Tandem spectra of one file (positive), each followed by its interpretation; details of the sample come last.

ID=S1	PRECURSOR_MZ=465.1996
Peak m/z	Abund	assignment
121.085	7	C5H13O3+
133.086	4
136.073	8
150.036	5	C4H8NO5+
270.133	5
285.156	22
308.111	8
321.126	5
343.174	10
344.170	100
345.174	11
384.286	4
465.201	6
$$$$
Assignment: Ion C24H30N2NaO6+, likely [M+Na]+ of C24H30N2O6; structure open. Another ion of the same compound would help confirm this. (p = 0.75). Retention time: 253 s.

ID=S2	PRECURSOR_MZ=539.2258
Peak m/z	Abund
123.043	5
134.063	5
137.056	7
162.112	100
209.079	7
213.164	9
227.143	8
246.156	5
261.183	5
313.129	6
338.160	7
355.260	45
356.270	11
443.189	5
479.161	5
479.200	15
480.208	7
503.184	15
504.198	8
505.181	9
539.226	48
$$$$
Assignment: Best ion formula, uncertain: C28H36NaO9+. Another ion of the same compound would help confirm this. Retention time: 311 s.

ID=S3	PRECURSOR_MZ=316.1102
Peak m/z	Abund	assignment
77.039	9	C6H5+ phenyl
79.054	4	C6H7+
86.096	7	C5H12N+
91.052	7	C7H7+
93.068	18	C7H9+
105.057	3
115.053	4
115.087	3
118.070	4
120.079	63	C8H10N+ loss of C8H8N2O2S
121.085	11
122.093	7
135.054	54	C7H7N2O+ loss of C9H11NOS
136.074	37	C8H10NO+ loss of C8H8N2OS
137.080	6
142.999	3
146.059	5	C9H8NO+ loss of C7H10N2OS
148.068	5
150.089	66	C9H12NO+ loss of C7H6N2OS
151.096	9
166.030	12	C8H8NOS+ loss of C8H10N2O
167.038	4
168.100	12	C9H14NO2+ loss of C7H4N2S
182.062	100	C9H12NOS+ loss of C7H6N2O
183.065	13
184.058	9
188.068	7	C11H10NO2+ loss of C5H8N2S
235.025	4
266.092	3
268.111	6
283.128	13
316.111	5	precursor
$$$$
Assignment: Likely 5-O-Desmethyl Omeprazole Sulfide, COc1c(C)cnc(CSc2nc3ccc(O)cc3[nH]2)c1C (C16H17N3O2S, [M+H]+). Likely class: Benzimidazoles. (p = 0.75). Retention time: 209 s.
Structure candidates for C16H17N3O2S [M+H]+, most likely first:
5-O-Desmethyl Omeprazole Sulfide, COc1c(C)cnc(CSc2nc3ccc(O)cc3[nH]2)c1C: 0.75
other: 0.25

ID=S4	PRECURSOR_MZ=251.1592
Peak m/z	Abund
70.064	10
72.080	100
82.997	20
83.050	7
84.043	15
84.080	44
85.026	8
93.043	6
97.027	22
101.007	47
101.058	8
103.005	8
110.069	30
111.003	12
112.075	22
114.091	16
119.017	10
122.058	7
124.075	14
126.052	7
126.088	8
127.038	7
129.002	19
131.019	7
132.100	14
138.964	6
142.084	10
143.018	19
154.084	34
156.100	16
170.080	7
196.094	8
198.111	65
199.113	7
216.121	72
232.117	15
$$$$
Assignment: Losses from the precursor: H2O + NH3 to 216.121. Small ions: 84.080 C5H10N+, 72.080 C4H10N+, 70.064 C4H8N+. Tentative formulas, best first: C10H23N2O5+, score 0.10. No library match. Retention time: 15 s.

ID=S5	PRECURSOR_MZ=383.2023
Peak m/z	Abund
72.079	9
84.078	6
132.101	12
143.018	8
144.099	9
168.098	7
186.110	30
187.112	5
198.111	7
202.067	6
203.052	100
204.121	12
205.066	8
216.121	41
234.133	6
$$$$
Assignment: Small ions: 84.078 C5H10N+, 72.079 C4H10N+. Formula: undetermined. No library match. Retention time: 14 s.

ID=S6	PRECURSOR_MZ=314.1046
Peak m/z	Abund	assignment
70.063	2
79.053	8	C6H7+
103.053	13	C8H7+
105.045	2
105.068	56	C8H9+
106.071	4
115.053	22	C9H7+ loss of C5H13NO5S
118.039	8
119.042	2
129.100	2
131.047	9	C9H7O+ loss of C5H13NO4S
133.063	96	C9H9O+ loss of C5H11NO4S
134.066	9
143.058	11
161.058	100	C10H9O2+ loss of C4H11NO3S
162.062	6
193.085	20	C11H13O3+ loss of C3H7NO2S
194.092	3
$$$$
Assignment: Likely S-sinapyl-cysteine, COc1cc(C=CCSCC(N)C(=O)O)cc(OC)c1O (C14H19NO5S, [M+H]+). (p = 0.73). Retention time: 191 s.
Structure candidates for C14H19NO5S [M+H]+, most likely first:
S-sinapyl-cysteine, COc1cc(C=CCSCC(N)C(=O)O)cc(OC)c1O: 0.73
COc1cc(C=CCNC(CS)C(=O)O)cc(OC)c1O: 0.06
other: 0.21

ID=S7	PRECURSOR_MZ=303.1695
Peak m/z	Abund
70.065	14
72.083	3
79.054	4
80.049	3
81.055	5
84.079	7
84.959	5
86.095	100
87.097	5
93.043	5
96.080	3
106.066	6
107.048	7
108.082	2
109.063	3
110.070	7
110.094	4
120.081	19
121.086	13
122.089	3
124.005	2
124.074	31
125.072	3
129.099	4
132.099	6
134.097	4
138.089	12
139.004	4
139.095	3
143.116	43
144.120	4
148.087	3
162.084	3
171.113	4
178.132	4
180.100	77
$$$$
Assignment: Tentative formulas, best first: C17H23N2O3+, score 0.55. If right, neutral C17H22N2O3, [M+H]+. Assuming C17H23N2O3+: peaks explained: 180.100 C10H14NO2+, 171.113 C8H15N2O2+, 143.116 C7H15N2O+, 138.089 C8H12NO+, 132.099 C6H14NO2+, 124.074 C7H10NO+, 121.086 C5H13O3+, 120.081 C8H10N+, 110.094 C7H12N+, 107.048 C7H7O+, 106.066 C7H8N+, 93.043 C5H5N2+, 86.095 C5H12N+, 84.079 C5H10N+, 70.065 C4H8N+. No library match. Retention time: 207 s.

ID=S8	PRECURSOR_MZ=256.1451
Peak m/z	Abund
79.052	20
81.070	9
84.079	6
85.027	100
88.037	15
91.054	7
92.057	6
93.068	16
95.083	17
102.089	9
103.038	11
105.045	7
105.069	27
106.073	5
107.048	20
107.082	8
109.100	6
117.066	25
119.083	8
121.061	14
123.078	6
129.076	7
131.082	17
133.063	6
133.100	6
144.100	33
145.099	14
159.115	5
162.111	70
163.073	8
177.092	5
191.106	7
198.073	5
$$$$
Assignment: Small ions: 84.079 C5H10N+, 81.070 C6H9+. Formula: undetermined. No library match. Retention time: 279 s.

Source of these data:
Sample origin: Homo sapiens
Mass spectrometer: maXis
Study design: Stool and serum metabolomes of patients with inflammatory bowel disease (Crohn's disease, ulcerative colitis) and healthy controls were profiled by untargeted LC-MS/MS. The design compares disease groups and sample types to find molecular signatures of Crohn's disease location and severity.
Material: feces
Clinical group: Crohn's disease
Title: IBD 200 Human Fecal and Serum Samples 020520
